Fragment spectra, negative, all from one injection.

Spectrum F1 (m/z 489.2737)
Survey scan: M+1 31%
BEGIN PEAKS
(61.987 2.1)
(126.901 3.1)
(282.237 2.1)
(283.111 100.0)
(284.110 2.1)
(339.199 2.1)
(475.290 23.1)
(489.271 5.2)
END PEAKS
Ion C28H42O5P-, likely [M-H]- of C28H43O5P; structure open. This scan alone may not settle the call. Eluted at 0.4 min.
Peaks: m/z 283.111 C14H20O4P-; m/z 489.271 C28H42O5P- precursor

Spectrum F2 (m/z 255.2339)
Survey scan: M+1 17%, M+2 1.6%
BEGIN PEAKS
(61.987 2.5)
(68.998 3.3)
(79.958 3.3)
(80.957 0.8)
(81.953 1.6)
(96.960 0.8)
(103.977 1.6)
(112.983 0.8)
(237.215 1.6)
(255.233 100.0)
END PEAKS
The ion is C16H31O2-. This scan alone may not settle the call. Eluted at 0.5 min.

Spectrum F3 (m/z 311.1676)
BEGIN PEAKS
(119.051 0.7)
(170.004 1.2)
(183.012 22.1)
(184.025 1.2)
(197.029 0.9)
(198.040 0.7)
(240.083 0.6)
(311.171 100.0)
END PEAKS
Ranked ion formulas (unconfirmed): C17H27O3S- (72% of fragment height). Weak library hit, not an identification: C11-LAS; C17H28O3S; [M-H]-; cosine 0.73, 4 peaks. Eluted at 0.5 min.

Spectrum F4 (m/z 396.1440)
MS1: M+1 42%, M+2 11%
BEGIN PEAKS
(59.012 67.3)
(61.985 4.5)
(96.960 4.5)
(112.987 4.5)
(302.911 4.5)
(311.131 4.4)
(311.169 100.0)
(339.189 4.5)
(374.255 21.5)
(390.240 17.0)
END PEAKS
No annotation. Eluted at 0.5 min.

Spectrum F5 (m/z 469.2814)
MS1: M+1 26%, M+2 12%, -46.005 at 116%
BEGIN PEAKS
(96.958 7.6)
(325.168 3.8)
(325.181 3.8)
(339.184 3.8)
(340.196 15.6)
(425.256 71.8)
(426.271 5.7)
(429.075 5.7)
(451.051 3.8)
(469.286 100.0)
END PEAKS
Ranked ion formulas (unconfirmed): C26H37N4O4- (64% of fragment height). Eluted at 0.4 min.

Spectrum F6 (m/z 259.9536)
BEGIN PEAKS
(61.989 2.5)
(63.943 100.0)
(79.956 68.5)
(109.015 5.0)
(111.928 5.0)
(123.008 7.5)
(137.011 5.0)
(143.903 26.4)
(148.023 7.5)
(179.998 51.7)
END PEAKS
Reads as inorganic or metal-containing ion. Eluted at 0.4 min.

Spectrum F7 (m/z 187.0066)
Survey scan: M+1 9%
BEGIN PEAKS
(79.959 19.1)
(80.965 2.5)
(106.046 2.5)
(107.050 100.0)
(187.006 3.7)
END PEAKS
[M-H]- of C7H8O4S, probably p-Cresol sulfate, Cc1ccc(OS(=O)(=O)O)cc1. Likely class: Organic sulfuric acids and derivatives. Eluted at 0.4 min.
Ranked candidates for C7H8O4S [M-H]-: p-Cresol sulfate, Cc1ccc(OS(=O)(=O)O)cc1 (74%); o-cresol sulfate, Cc1ccccc1OS(=O)(=O)O (5%); not listed (21%)
Peaks: m/z 107.050 C7H7O- (*Oc1ccc(C)cc1); m/z 187.006 C7H7O4S- precursor

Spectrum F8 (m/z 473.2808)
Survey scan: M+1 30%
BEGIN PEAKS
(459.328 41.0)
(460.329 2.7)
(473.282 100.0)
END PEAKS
Best ion formula, uncertain: C28H42O4P-. This scan alone may not settle the call. Eluted at 0.5 min.

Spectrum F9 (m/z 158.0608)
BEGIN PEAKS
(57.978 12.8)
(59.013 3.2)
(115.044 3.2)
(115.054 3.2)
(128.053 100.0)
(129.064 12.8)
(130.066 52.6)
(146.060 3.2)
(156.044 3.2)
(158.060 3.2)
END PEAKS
The ion is C10H8NO-. This scan alone may not settle the call. Eluted at 0.5 min.

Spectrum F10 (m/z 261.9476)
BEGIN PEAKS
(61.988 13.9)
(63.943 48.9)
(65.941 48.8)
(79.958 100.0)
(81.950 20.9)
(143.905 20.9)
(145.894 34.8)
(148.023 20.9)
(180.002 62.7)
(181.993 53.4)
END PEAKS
Reads as inorganic or metal-containing ion. Eluted at 0.4 min.

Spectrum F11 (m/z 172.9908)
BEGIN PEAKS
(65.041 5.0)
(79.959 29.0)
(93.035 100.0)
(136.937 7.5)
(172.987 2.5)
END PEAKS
[M-H]- of C6H6O4S, probably Phenylsulfate, O=S(=O)(O)Oc1ccccc1. This scan alone may not settle the call. Eluted at 0.4 min.
Ranked candidates for C6H6O4S [M-H]-: Phenylsulfate, O=S(=O)(O)Oc1ccccc1 (84%); not listed (16%)
Peaks: m/z 93.035 C6H5O- (*Oc1ccccc1)

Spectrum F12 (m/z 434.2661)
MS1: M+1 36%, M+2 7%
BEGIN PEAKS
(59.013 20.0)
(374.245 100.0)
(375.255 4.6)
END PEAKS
Best ion formula, uncertain: C23H36N3O5-. Likely class: Benzene and substituted derivatives. Eluted at 0.5 min.
Peaks: m/z 59.013 C2H3O2-; m/z 374.245 C21H32N3O3- loss of C2H4O2

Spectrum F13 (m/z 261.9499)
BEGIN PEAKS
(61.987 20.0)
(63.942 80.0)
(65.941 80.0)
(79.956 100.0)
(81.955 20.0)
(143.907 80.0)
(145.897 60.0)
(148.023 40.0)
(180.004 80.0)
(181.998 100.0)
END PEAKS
Reads as inorganic or metal-containing ion. Eluted at 0.4 min.

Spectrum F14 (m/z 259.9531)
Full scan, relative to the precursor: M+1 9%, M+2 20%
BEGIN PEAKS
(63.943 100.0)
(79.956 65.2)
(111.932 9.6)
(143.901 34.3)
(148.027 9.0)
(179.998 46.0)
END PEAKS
Reads as inorganic or metal-containing ion. Eluted at 0.4 min.

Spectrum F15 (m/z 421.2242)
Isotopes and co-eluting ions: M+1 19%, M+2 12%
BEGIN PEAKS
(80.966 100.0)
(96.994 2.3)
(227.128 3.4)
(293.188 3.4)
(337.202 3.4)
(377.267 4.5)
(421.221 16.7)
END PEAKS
[M-H]- of C20H38O7S; best candidate, uncertain: Docusate, CCCCC(CC)COC(=O)CC(C(=O)OCC(CC)CCCC)S(=O)(=O)O. Likely class: Fatty Acyls. Eluted at 0.4 min.
Ranked candidates for C20H38O7S [M-H]-: Docusate, CCCCC(CC)COC(=O)CC(C(=O)OCC(CC)CCCC)S(=O)(=O)O (51%); CC(COC(=O)CC(C(=O)OCC(C)CC(C)(C)C)S(=O)(=O)O)CC(C)(C)C (9%); 1,4-dioctoxy-1,4-dioxobutane-2-sulfonic acid, CCCCCCCCOC(=O)CC(C(=O)OCCCCCCCC)S(=O)(=O)O (8%); 1,4-di(octan-4-yloxy)-1,4-dioxobutane-2-sulfonic acid, CCCCC(CCC)OC(=O)CC(C(=O)OC(CCC)CCCC)S(=O)(=O)O (5%); 1,4-di(octan-2-yloxy)-1,4-dioxobutane-2-sulfonic acid, CCCCCCC(C)OC(=O)CC(C(=O)OC(C)CCCCCC)S(=O)(=O)O (4%); not listed (23%)
Peaks: m/z 80.966 HO3S-

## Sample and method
Sample origin: Homo sapiens
Acquired on: ABI Sciex 6600 TripleTOF
Strain: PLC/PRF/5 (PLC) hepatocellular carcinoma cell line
Material: Cultured cells
Genotype: wild type
Sample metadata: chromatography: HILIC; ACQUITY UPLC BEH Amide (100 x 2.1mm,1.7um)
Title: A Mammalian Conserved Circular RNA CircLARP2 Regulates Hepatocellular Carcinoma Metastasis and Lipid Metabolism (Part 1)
